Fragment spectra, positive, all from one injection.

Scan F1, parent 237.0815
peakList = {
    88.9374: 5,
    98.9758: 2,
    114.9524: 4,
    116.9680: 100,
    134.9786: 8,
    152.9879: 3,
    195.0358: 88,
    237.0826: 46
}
Probably not a sample metabolite as such: calcium adduct ion, CaC8H21O3S+. Retention time: 570 s.

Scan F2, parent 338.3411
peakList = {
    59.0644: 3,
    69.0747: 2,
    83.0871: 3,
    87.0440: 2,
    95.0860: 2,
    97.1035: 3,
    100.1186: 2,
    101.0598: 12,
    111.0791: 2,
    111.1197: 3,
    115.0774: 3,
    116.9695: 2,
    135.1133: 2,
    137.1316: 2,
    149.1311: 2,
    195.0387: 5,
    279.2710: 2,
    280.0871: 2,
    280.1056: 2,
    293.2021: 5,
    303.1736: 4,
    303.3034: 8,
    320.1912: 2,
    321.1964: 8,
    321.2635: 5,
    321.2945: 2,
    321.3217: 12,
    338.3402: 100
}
Ion formula probably C22H44NO+. Retention time: 570 s.

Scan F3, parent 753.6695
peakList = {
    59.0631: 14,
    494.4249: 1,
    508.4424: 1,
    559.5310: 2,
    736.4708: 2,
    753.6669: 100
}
Composition C45H89N2O6+; not identified further. This ion alone may not settle the call. Retention time: 572 s.

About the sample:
Sample origin: Homo sapiens
Method: positive mode
Run type: standard
Material: lipid standards
Study: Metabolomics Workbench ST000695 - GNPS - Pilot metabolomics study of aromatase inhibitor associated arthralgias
